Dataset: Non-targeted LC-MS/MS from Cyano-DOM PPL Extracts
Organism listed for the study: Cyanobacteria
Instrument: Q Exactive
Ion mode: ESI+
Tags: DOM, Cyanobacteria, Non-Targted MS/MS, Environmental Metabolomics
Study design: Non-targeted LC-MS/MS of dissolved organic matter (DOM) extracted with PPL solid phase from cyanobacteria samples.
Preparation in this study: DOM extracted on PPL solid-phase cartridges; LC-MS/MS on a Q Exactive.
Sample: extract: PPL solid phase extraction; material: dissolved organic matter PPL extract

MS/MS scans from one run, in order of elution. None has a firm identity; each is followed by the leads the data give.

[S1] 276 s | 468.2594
[130.1591 7]
[135.0804 46] <C9H11O+>
[173.0961 5] <C12H13O+>
[209.1172 100] <C12H17O3+ from *C(C)(C)c1ccc(OCC(O)CO)cc1>
[283.1541 17] <C15H23O5+ from *C(C)(C)c1ccc(OCC(O)COCC(O)CO)cc1>
Annotation: Likely CC(C)(c1ccc(OCC(O)CO)cc1)c1ccc(OCC(O)COCC(O)CO)cc1 (C24H34O8, [M+NH4]+). Class: Benzene and substituted derivatives.
Possible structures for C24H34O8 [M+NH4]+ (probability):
  CC(C)(c1ccc(OCC(O)CO)cc1)c1ccc(OCC(O)COCC(O)CO)cc1 (0.74)
  other (0.26)

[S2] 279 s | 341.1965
[85.0285 16] <C4H5O2+>
[93.0702 14] <C7H9+>
[95.0858 38] <C7H11+>
[97.0651 100] <C6H9O+>
[99.0444 31] <C5H7O2+>
[101.0601 45] <C5H9O2+>
[107.0860 16] <C8H11+>
[109.0651 41] <C7H9O+>
[109.1014 29] <C8H13+>
[111.0443 29] <C6H7O2+>
[111.0808 29] <C7H11O+>
[113.0600 26] <C6H9O2+>
[115.0756 40] <C6H11O2+>
[119.0858 14] <C9H11+>
[121.1013 39] <C9H13+>
[123.0805 68] <C8H11O+>
[125.0596 23] <C7H9O2+>
[127.0753 15] <C7H11O2+>
[137.0960 40] <C9H13O+>
[139.0753 22] <C8H11O2+>
[139.1116 23] <C9H15O+>
[141.0910 14] <C8H13O2+>
[153.0911 27] <C9H13O2+>
[165.0912 14] <C10H13O2+>
[169.0860 30] <C9H13O3+>
[179.1065 16] <C11H15O2+>
[305.1388 14]
[323.1496 22]
Annotation: Tentative composition C18H29O6+.

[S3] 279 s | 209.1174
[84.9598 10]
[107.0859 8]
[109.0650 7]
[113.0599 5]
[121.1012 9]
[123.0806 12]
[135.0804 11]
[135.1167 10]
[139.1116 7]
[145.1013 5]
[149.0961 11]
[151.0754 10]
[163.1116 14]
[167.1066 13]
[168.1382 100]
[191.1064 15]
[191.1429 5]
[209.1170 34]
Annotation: The ion is C12H17O3+.

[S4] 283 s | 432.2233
[74.0965 100]
[95.0858 26] <C7H11+>
[97.0651 92] <C6H9O+>
[99.0443 51] <C5H7O2+>
[101.0601 43] <C5H9O2+>
[107.0858 23] <C8H11+>
[109.0650 56] <C7H9O+>
[111.0444 35] <C6H7O2+>
[111.0807 57] <C7H11O+>
[113.0599 48] <C6H9O2+>
[115.0756 44] <C6H11O2+>
[121.1013 24] <C9H13+>
[123.0805 78] <C8H11O+>
[125.0598 36] <C7H9O2+>
[127.0754 22] <C7H11O2+>
[130.1590 38]
[135.0804 24] <C9H11O+>
[137.0960 29] <C9H13O+>
[139.0751 38] <C8H11O2+>
[151.0752 23] <C9H11O2+>
[153.0547 18] <C8H9O3+>
[153.0911 36] <C9H13O2+>
[155.0703 26] <C8H11O3+>
[165.0910 22] <C10H13O2+>
[167.1070 18] <C10H15O2+>
[169.0858 94] <C9H13O3+>
[195.1010 22] <C11H15O3+>
[397.1844 19] <C20H29O8+ (loss of H2O + NH3)>
Annotation: Tentative composition C20H34NO9+.

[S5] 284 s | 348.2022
[55.0545 14] <C4H7+>
[69.0699 11] <C5H9+>
[74.0965 19]
[83.0493 14] <C5H7O+>
[85.0286 12] <C4H5O2+>
[85.0649 10] <C5H9O+>
[93.0701 10] <C7H9+>
[95.0858 19] <C7H11+>
[97.0651 88] <C6H9O+>
[99.0443 43] <C5H7O2+>
[99.0807 10] <C6H11O+>
[101.0601 39] <C5H9O2+>
[109.0651 26] <C7H9O+>
[109.1015 13] <C8H13+>
[111.0443 17] <C6H7O2+>
[111.0807 31] <C7H11O+>
[113.0600 100] <C6H9O2+>
[115.0756 37] <C6H11O2+>
[123.0805 24] <C8H11O+>
[125.0598 49] <C7H9O2+>
[125.0962 15] <C8H13O+>
[127.0755 18] <C7H11O2+>
[137.0961 11] <C9H13O+>
[143.0704 62] <C7H11O3+>
[153.0910 11] <C9H13O2+>
[157.0862 16] <C8H13O3+>
[169.0861 27] <C9H13O3+>
[313.1696 15]
Annotation: Likely formula C16H26O7 ([M+NH4]+, ion C16H30NO7+). This scan alone may not settle the call.

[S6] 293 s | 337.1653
[95.0857 19] <C7H11+>
[97.0652 23] <C6H9O+>
[101.0600 49] <C5H9O2+>
[107.0858 22] <C8H11+>
[109.0650 38] <C7H9O+>
[109.1015 18] <C8H13+>
[111.0443 24] <C6H7O2+>
[111.0806 20] <C7H11O+>
[113.0600 24] <C6H9O2+>
[119.0856 17] <C9H11+>
[121.1013 22] <C9H13+>
[123.0805 43] <C8H11O+>
[125.0597 20] <C7H9O2+>
[135.0805 21] <C9H11O+>
[149.0959 17] <C10H13O+>
[151.0751 19] <C9H11O2+>
[165.0912 18] <C10H13O2+>
[169.0858 36] <C9H13O3+>
[175.1115 18] <C12H15O+>
[231.1376 21] <C15H19O2+>
[273.1491 36] <C17H21O3+ (loss of CH2O2 + H2O)>
[277.1434 25] <C16H21O4+ (loss of C2H4O2)>
[291.1594 35] <C17H23O4+ (loss of CH2O2)>
[301.1440 34] <C18H21O4+ (loss of 2 H2O)>
[301.1805 26]
[319.1544 58] <C18H23O5+ (loss of H2O)>
[319.1913 33]
[337.1642 100] <precursor>
Annotation: Tentative composition C18H25O6+. This scan alone may not settle the call.

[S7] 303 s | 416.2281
[74.0965 100] <C4H12N+>
[95.0857 14] <C7H11+>
[97.0651 48] <C6H9O+>
[99.0443 27] <C5H7O2+>
[101.0601 22] <C5H9O2+>
[107.0859 14] <C8H11+>
[109.0650 44] <C7H9O+>
[111.0443 32] <C6H7O2+>
[111.0807 32] <C7H11O+>
[113.0600 35] <C6H9O2+>
[115.0756 20] <C6H11O2+>
[121.1015 14] <C9H13+>
[123.0805 52] <C8H11O+>
[125.0597 28] <C7H9O2+>
[127.0753 16] <C7H11O2+>
[130.1590 37] <C8H20N+>
[137.0960 17] <C9H13O+>
[139.0752 20] <C8H11O2+>
[151.0753 14] <C9H11O2+>
[153.0548 16] <C8H9O3+>
[153.0910 22] <C9H13O2+>
[155.0703 41] <C8H11O3+>
[165.0907 15] <C10H13O2+>
[167.1069 14] <C10H15O2+>
[169.0859 56] <C9H13O3+>
[195.1017 21] <C11H15O3+>
[363.1802 19] <C20H27O6+ (loss of 2 H2O + NH3)>
[381.1909 29] <C20H29O7+ (loss of H2O + NH3)>
Annotation: Tentative composition C20H34NO8+. Another ion of the same compound would help confirm this.

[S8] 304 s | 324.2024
[59.0493 14] <C3H7O+>
[74.0965 44] <C4H12N+>
[87.0441 13] <C4H7O2+>
[95.0857 14] <C7H11+>
[97.0651 38] <C6H9O+>
[99.0444 50] <C5H7O2+>
[101.0601 19] <C5H9O2+>
[107.0857 14] <C8H11+>
[109.0652 21] <C7H9O+>
[111.0442 21] <C6H7O2+>
[113.0600 54] <C6H9O2+>
[115.0756 27] <C6H11O2+>
[121.1013 18] <C9H13+>
[123.0807 28] <C8H11O+>
[125.0596 16] <C7H9O2+>
[137.0959 14] <C9H13O+>
[193.1222 14] <C12H17O2+>
[243.1383 28]
[247.1334 20]
[260.1712 14]
[261.1481 50]
[271.1333 23]
[289.1065 26]
[289.1439 98]
[289.1795 24]
[306.1759 26]
[307.1178 21]
[307.1545 100]
Annotation: Tentative composition C14H30NO7+. Another ion of the same compound would help confirm this.

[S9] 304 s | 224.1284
[58.0653 10] <C3H8N+>
[60.0809 5] <C3H10N+>
[72.9372 4]
[79.0543 6] <C6H7+>
[90.9479 2]
[91.0543 3] <C7H7+>
[93.0701 18] <C7H9+>
[97.9689 2]
[113.9638 19]
[119.0493 4] <C8H7O+>
[121.0649 16] <C8H9O+>
[124.0836 1]
[131.9741 5]
[141.9586 18]
[155.9748 5]
[156.9825 2]
[159.9691 23]
[165.0546 32] <C9H9O3+ (loss of C3H9N)>
[177.9563 3]
[182.9851 3]
[200.9721 6]
[224.1282 100] <precursor>
Annotation: Tentative composition C12H18NO3+.

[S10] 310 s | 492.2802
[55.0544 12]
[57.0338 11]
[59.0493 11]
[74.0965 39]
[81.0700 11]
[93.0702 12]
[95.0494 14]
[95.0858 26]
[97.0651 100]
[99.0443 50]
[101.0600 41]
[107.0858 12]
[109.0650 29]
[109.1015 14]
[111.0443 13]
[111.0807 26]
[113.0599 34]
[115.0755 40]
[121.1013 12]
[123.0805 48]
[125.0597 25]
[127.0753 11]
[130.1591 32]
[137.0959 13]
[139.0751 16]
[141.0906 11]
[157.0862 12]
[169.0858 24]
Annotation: Ranked ion formulas (unconfirmed): C23H42NO10+ 0.33; C27H42NO5S+ 0.23. Fragments with one fitting formula: 130.1591 C8H20N+, 121.1013 C9H13+, 109.1015 C8H13+, 107.0858 C8H11+, 101.0600 C5H9O2+, 95.0858 C7H11+, 93.0702 C7H9+, 81.0700 C6H9+, 74.0965 C4H12N+, 59.0493 C3H7O+, 57.0338 C3H5O+, 55.0544 C4H7+.

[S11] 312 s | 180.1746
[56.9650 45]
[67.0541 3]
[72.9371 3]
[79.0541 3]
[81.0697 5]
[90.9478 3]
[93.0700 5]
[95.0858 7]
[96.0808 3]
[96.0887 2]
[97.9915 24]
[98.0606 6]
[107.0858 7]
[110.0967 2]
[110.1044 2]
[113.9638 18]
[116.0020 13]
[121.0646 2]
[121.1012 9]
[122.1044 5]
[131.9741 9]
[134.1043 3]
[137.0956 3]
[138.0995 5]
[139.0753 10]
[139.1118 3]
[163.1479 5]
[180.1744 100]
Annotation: The ion is C12H22N+. May be an in-source fragment.

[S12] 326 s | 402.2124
[74.0965 100]
[95.0858 26] <C7H11+>
[97.0651 59] <C6H9O+>
[99.0443 48] <C5H7O2+>
[101.0601 24] <C5H9O2+>
[105.0702 23] <C8H9+>
[109.0650 32] <C7H9O+>
[109.1015 16] <C8H13+>
[111.0443 30] <C6H7O2+>
[111.0806 25] <C7H11O+>
[113.0599 38] <C6H9O2+>
[115.0755 19] <C6H11O2+>
[119.0494 38] <C8H7O+>
[120.0527 24]
[121.1014 16] <C9H13+>
[123.0806 53] <C8H11O+>
[125.0597 27] <C7H9O2+>
[127.0755 13] <C7H11O2+>
[130.1589 17]
[137.0961 25] <C9H13O+>
[139.0752 17] <C8H11O2+>
[157.0860 15] <C8H13O3+>
[165.0912 15] <C10H13O2+>
[167.1066 20] <C10H15O2+>
[169.0858 31] <C9H13O3+>
[179.1065 13] <C11H15O2+>
[183.1015 13] <C10H15O3+>
[367.2122 16]
Annotation: Tentative composition C19H32NO8+.

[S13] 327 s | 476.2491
[57.0338 9] <C3H5O+>
[74.0965 83]
[83.0492 9] <C5H7O+>
[93.0702 9] <C7H9+>
[95.0859 24] <C7H11+>
[97.0651 100] <C6H9O+>
[99.0444 69] <C5H7O2+>
[99.0808 9] <C6H11O+>
[101.0601 28] <C5H9O2+>
[107.0861 9] <C8H11+>
[109.0651 28] <C7H9O+>
[109.1014 12] <C8H13+>
[111.0443 17] <C6H7O2+>
[111.0809 19] <C7H11O+>
[113.0599 24] <C6H9O2+>
[115.0755 41] <C6H11O2+>
[121.1012 14] <C9H13+>
[123.0805 52] <C8H11O+>
[125.0599 21] <C7H9O2+>
[127.0752 11] <C7H11O2+>
[130.1591 56]
[137.0959 20] <C9H13O+>
[139.0751 17] <C8H11O2+>
[141.0906 17] <C8H13O2+>
[153.0910 10] <C9H13O2+>
[157.0858 17] <C8H13O3+>
[165.0911 11] <C10H13O2+>
[169.0860 35] <C9H13O3+>
Annotation: Tentative composition C22H38NO10+.

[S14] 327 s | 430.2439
[74.0965 100]
[95.0858 6] <C7H11+>
[97.0651 16] <C6H9O+>
[99.0444 10] <C5H7O2+>
[101.0602 7] <C5H9O2+>
[107.0857 4] <C8H11+>
[109.0651 12] <C7H9O+>
[109.1015 5] <C8H13+>
[111.0442 11] <C6H7O2+>
[111.0806 8] <C7H11O+>
[113.0598 9] <C6H9O2+>
[115.0754 6] <C6H11O2+>
[121.1015 6] <C9H13+>
[123.0805 18] <C8H11O+>
[125.0597 7] <C7H9O2+>
[127.0754 5] <C7H11O2+>
[130.1590 32]
[137.0959 5] <C9H13O+>
[139.0751 7] <C8H11O2+>
[141.0911 4] <C8H13O2+>
[151.0757 4] <C9H11O2+>
[153.0547 4] <C8H9O3+>
[153.0912 5] <C9H13O2+>
[165.0906 5] <C10H13O2+>
[167.0704 5] <C9H11O3+>
[169.0860 16] <C9H13O3+>
[395.2092 5] <C21H31O7+ (loss of H2O + NH3)>
Annotation: Tentative composition C21H36NO8+.

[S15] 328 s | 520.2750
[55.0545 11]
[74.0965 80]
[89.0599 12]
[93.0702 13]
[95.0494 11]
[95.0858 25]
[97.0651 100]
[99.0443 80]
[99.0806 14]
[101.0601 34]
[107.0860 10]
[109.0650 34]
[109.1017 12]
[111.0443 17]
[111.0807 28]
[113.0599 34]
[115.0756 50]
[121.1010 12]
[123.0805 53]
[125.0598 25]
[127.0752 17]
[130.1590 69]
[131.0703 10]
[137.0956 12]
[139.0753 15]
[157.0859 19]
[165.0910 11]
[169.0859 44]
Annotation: Ranked ion formulas (unconfirmed): C24H42NO11+ 0.45. Fragments with one fitting formula: 130.1590 C8H20N+, 121.1010 C9H13+, 109.1017 C8H13+, 107.0860 C8H11+, 101.0601 C5H9O2+, 97.0651 C6H9O+, 95.0858 C7H11+, 93.0702 C7H9+, 89.0599 C4H9O2+, 74.0965 C4H12N+, 55.0545 C4H7+.
